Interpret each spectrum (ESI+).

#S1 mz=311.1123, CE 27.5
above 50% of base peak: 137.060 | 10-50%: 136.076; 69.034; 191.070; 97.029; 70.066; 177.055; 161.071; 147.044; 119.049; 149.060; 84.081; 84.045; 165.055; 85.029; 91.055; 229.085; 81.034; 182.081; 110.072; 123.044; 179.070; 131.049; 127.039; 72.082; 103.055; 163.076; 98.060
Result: Precursor loses C5H8O4 to 179.070, C6H10O4 to 165.055, C6H10O5 to 149.060, C6H12O6 to 131.049. Small ions: 137.060 C8H9O2+, 136.076 C8H10NO+, 127.039 C6H7O3+, 123.044 C7H7O2+, 110.072 C5H8N3+, 103.055 C8H7+, 98.060 C5H8NO+, 97.029 C5H5O2+, 85.029 C4H5O2+. Possible markers: 136.076 (tyrosine immonium), 110.072 (histidine immonium).

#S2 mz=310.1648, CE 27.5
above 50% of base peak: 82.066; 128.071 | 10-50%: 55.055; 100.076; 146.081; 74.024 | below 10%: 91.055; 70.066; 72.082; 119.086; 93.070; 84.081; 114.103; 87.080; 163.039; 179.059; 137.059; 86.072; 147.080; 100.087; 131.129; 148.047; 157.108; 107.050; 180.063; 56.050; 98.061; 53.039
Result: Best ion formula, uncertain: C16H24NO5+.
Peaks: 55.055 C4H7+; 70.066 C4H8N+; 72.082 C4H10N+; 74.024 C2H4NO2+; 82.066 C5H8N+; 84.081 C5H10N+; 91.055 C7H7+; 93.070 C7H9+; 100.076 C5H10NO+; 119.086 C9H11+; 128.071 C6H10NO2+; 146.081 C6H12NO3+

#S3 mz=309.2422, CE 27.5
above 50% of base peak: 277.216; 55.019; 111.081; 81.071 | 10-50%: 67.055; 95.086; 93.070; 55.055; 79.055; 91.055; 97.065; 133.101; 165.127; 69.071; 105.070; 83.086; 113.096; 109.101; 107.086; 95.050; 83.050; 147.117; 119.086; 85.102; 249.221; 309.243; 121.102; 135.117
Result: Likely formula C19H32O3 ([M+H]+, ion C19H33O3+). Likely class: Fatty Acyls.
Structure candidates for C19H32O3 [M+H]+, most likely first: 0.10 CCCCCCC1C=CC(=O)C1CCCCCCC(=O)OC; 0.90 not listed
Peaks: 55.019 C3H3O+; 55.055 C4H7+; 67.055 C5H7+; 69.071 C5H9+; 79.055 C6H7+; 81.071 C6H9+; 83.050 C5H7O+; 83.086 C6H11+; 85.102 C6H13+; 91.055 C7H7+; 93.070 C7H9+; 95.050 C6H7O+; 95.086 C7H11+; 97.065 C6H9O+; 105.070 C8H9+; 107.086 C8H11+; 109.101 C8H13+; 111.081 C7H11O+; 113.096 C7H13O+; 119.086 C9H11+; 121.102 C9H13+; 133.101 C10H13+; 135.117 C10H15+; 147.117 C11H15+; 165.127 C11H17O+; 249.221 C17H29O+; 277.216 C18H29O2+; 309.243 C19H33O3+ (precursor)

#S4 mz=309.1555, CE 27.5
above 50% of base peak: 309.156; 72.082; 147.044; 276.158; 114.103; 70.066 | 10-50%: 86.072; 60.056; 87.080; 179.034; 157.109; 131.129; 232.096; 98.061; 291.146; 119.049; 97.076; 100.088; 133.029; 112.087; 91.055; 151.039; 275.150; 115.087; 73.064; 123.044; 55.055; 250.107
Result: Best ion formula, uncertain: C14H21N4O4+.
Peaks: 55.055 C4H7+; 70.066 C4H8N+; 72.082 C4H10N+; 73.064 C4H9O+; 86.072 C3H8N3+; 87.080 C5H11O+; 91.055 C7H7+; 97.076 C5H9N2+; 98.061 C5H8NO+; 100.088 C4H10N3+; 112.087 C5H10N3+; 114.103 C5H12N3+; 115.087 C5H11N2O+; 119.049 C8H7O+; 123.044 C7H7O2+; 131.129 C5H15N4+; 133.029 C8H5O2+; 147.044 C9H7O2+; 151.039 C8H7O3+; 157.109 C6H13N4O+; 179.034 C9H7O4+; 232.096 C13H14NO3+; 250.107 C13H16NO4+; 291.146 C14H19N4O3+; 309.156 C14H21N4O4+ (precursor)

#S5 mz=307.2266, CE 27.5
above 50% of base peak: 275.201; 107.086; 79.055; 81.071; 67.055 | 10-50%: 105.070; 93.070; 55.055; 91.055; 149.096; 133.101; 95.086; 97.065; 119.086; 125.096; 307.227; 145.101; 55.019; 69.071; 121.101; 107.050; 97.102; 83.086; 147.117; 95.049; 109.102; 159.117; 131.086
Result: A weak lead: FA 18:4;O methyl ester, C19H30O3, [M+H]+.
Peaks: 55.019 C3H3O+; 55.055 C4H7+; 67.055 C5H7+; 69.071 C5H9+; 79.055 C6H7+; 81.071 C6H9+; 83.086 C6H11+; 91.055 C7H7+; 93.070 C7H9+; 95.049 C6H7O+; 95.086 C7H11+; 97.065 C6H9O+; 97.102 C7H13+; 105.070 C8H9+; 107.050 C7H7O+; 107.086 C8H11+; 109.102 C8H13+; 119.086 C9H11+; 121.101 C9H13+; 125.096 C8H13O+; 131.086 C10H11+; 133.101 C10H13+; 145.101 C11H13+; 147.117 C11H15+; 149.096 C10H13O+; 159.117 C12H15+; 275.201 C18H27O2+; 307.227 C19H31O3+ (precursor)

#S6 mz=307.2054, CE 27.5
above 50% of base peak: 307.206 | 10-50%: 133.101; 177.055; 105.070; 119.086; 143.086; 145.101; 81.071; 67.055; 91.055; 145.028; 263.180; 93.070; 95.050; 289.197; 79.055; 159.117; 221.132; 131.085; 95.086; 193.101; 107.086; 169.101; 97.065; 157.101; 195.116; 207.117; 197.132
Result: Best ion formula, uncertain: C22H27O+.
Peaks: 67.055 C5H7+; 79.055 C6H7+; 81.071 C6H9+; 91.055 C7H7+; 93.070 C7H9+; 95.050 C6H7O+; 95.086 C7H11+; 97.065 C6H9O+; 105.070 C8H9+; 107.086 C8H11+; 119.086 C9H11+; 131.085 C10H11+; 133.101 C10H13+; 143.086 C11H11+; 145.101 C11H13+; 157.101 C12H13+; 159.117 C12H15+; 169.101 C13H13+; 193.101 C15H13+; 195.116 C15H15+; 197.132 C15H17+; 207.117 C16H15+; 221.132 C17H17+; 263.180 C20H23+; 307.206 C22H27O+ (precursor)

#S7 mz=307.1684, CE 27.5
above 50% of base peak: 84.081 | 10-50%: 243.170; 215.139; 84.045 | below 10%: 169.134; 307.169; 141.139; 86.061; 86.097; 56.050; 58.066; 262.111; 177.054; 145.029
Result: Small ions: 169.134 C9H17N2O+, 141.139 C8H17N2+, 86.097 C5H12N+.

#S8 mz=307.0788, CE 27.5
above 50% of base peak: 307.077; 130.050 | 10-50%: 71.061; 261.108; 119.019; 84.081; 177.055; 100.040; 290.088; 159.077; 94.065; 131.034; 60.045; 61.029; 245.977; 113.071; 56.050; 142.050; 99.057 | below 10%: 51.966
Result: Small ions: 159.077 C6H11N2O3+, 142.050 C6H8NO3+, 130.050 C5H8NO3+, 113.071 C5H9N2O+, 100.040 C4H6NO2+, 94.065 C6H8N+, 84.081 C5H10N+. Possible markers: 84.081 (lysine or pipecolate immonium).

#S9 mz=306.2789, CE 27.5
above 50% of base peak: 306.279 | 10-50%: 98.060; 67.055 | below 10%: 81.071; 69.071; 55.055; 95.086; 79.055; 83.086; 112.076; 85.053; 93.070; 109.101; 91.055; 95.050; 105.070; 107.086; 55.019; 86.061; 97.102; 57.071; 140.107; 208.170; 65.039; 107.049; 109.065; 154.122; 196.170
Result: Likely formula C20H35NO ([M+H]+, ion C20H36NO+).
Structure candidates for C20H35NO [M+H]+, most likely first: 0.49 2-[(8Z,11Z)-heptadeca-8,11-dienyl]-4,5-dihydro-1,3-oxazole, CCCCCC=CCC=CCCCCCCCC1=NCCO1; 0.51 not listed
Peaks: 55.019 C3H3O+; 55.055 C4H7+; 57.071 C4H9+; 65.039 C5H5+; 67.055 C5H7+; 69.071 C5H9+; 79.055 C6H7+; 81.071 C6H9+; 83.086 C6H11+; 86.061 C4H8NO+; 91.055 C7H7+; 93.070 C7H9+; 95.050 C6H7O+; 95.086 C7H11+; 97.102 C7H13+; 98.060 C5H8NO+; 105.070 C8H9+; 107.049 C7H7O+; 107.086 C8H11+; 109.065 C7H9O+; 109.101 C8H13+; 112.076 C6H10NO+; 140.107 C8H14NO+; 154.122 C9H16NO+; 196.170 C12H22NO+; 208.170 C13H22NO+; 306.279 C20H36NO+ (precursor)

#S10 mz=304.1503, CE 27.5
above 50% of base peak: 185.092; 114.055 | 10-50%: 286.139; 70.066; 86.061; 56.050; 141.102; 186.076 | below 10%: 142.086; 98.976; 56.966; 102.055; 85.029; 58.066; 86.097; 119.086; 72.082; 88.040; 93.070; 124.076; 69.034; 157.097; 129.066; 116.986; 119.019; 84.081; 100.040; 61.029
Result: [M+H]+ of C12H21N3O6, probably Nicotianamine, NC(CCNC(CCN1CCC1C(=O)O)C(=O)O)C(=O)O. Likely class: Carboxylic acids and derivatives.
Structure candidates for C12H21N3O6 [M+H]+, most likely first: 0.72 Nicotianamine, NC(CCNC(CCN1CCC1C(=O)O)C(=O)O)C(=O)O; 0.28 not listed
Peaks: 56.050 C3H6N+; 58.066 C3H8N+; 61.029 C2H5O2+; 69.034 C4H5O+; 70.066 C4H8N+; 72.082 C4H10N+; 84.081 C5H10N+; 85.029 C4H5O2+; 86.061 C4H8NO+; 86.097 C5H12N+; 88.040 C3H6NO2+; 93.070 C7H9+; 100.040 C4H6NO2+; 102.055 C4H8NO2+; 114.055 C5H8NO2+ (piece *CN1CCC1C(=O)O); 119.086 C9H11+; 124.076 C7H10NO+; 129.066 C5H9N2O2+; 141.102 C7H13N2O+; 142.086 C7H12NO2+; 157.097 C7H13N2O2+; 185.092 C8H13N2O3+; 186.076 C8H12NO4+ (piece *C(CCN1CCC1C(=O)O)C(=O)O); 286.139 C12H20N3O5+

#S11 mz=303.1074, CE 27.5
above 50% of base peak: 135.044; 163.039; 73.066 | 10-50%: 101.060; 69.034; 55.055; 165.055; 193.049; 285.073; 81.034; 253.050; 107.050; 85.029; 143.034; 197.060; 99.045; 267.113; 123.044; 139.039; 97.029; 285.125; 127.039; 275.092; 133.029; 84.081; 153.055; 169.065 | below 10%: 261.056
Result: Precursor loses C6H12O6 to 123.044. Small ions: 153.055 C8H9O3+, 143.034 C6H7O4+, 139.039 C7H7O3+, 127.039 C6H7O3+, 123.044 C7H7O2+, 107.050 C7H7O+, 101.060 C5H9O2+, 99.045 C5H7O2+, 97.029 C5H5O2+.

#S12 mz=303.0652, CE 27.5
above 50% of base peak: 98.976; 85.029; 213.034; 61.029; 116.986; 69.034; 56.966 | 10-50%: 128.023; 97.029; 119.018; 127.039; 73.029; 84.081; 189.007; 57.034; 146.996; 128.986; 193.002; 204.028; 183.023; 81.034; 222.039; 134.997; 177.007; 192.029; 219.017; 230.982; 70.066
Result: Small ions: 127.039 C6H7O3+, 97.029 C5H5O2+.

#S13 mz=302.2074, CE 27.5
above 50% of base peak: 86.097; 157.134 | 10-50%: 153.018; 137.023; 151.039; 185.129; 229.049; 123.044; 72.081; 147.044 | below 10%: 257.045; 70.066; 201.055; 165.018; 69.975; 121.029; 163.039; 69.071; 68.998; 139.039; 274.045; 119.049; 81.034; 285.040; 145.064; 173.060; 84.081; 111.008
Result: Likely formula C14H27N3O4 ([M+H]+, ion C14H28N3O4+).
Structure candidates for C14H27N3O4 [M+H]+, most likely first: 0.21 Leu-Ala-Val, CC(C)CC(N)C(=O)NC(C)C(=O)NC(C(=O)O)C(C)C; 0.07 Ile-Ala-Val, CCC(C)C(N)C(=O)NC(C)C(=O)NC(C(=O)O)C(C)C; 0.07 Ala-Ile-Val, CCC(C)C(NC(=O)C(C)N)C(=O)NC(C(=O)O)C(C)C; 0.05 Ala-Leu-Val, CC(C)CC(NC(=O)C(C)N)C(=O)NC(C(=O)O)C(C)C; 0.60 not listed
Peaks: 68.998 C3HO2+; 69.071 C5H9+; 70.066 C4H8N+; 72.081 C4H10N+; 86.097 C5H12N+; 121.029 C7H5O2+; 123.044 C7H7O2+; 137.023 C7H5O3+; 139.039 C7H7O3+; 147.044 C9H7O2+; 151.039 C8H7O3+; 153.018 C7H5O4+; 157.134 C8H17N2O+; 163.039 C9H7O3+; 165.018 C8H5O4+; 185.129 C9H17N2O2+

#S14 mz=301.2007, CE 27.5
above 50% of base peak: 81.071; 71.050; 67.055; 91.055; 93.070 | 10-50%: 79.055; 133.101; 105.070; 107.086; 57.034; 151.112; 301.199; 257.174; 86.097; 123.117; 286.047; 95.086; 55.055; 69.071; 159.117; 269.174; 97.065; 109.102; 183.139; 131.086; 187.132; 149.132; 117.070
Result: Precursor loses CH4O to 269.174. Small ions: 159.117 C12H15+, 151.112 C10H15O+, 123.117 C9H15+, 117.070 C9H9+, 109.102 C8H13+, 107.086 C8H11+, 105.070 C8H9+, 95.086 C7H11+, 93.070 C7H9+, 91.055 C7H7+. Possible markers: 91.055 (benzyl or tropylium).

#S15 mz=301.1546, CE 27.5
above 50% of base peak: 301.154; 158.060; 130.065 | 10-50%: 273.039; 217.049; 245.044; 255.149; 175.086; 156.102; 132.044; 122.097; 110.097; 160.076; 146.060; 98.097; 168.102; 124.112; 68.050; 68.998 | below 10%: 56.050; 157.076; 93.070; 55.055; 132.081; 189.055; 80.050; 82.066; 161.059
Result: [M+H]+ of C17H20N2O3; best candidate, uncertain: O=C(O)C1CC2(C(=O)Nc3ccccc32)C2(CCCCC2)N1.
Structure candidates for C17H20N2O3 [M+H]+, most likely first: 0.56 O=C(O)C1CC2(C(=O)Nc3ccccc32)C2(CCCCC2)N1; 0.44 not listed
Peaks: 55.055 C4H7+; 56.050 C3H6N+; 68.050 C4H6N+; 68.998 C3HO2+; 80.050 C5H6N+; 82.066 C5H8N+; 93.070 C7H9+; 98.097 C6H12N+; 110.097 C7H12N+; 122.097 C8H12N+; 124.112 C8H14N+; 130.065 C9H8N+; 132.044 C8H6NO+; 132.081 C9H10N+; 146.060 C9H8NO+; 156.102 C8H14NO2+; 157.076 C10H9N2+; 158.060 C10H8NO+; 160.076 C10H10NO+; 161.059 C10H9O2+; 168.102 C9H14NO2+; 175.086 C10H11N2O+; 189.055 C11H9O3+; 255.149 C16H19N2O+; 301.154 C17H21N2O3+ (precursor)

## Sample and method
Species named by the depositors: Albizia julibrissin
Instrument: Q Exactive
Study: Reference metabolome of Albizia julibrissin, several tissues, redundant spectra removed
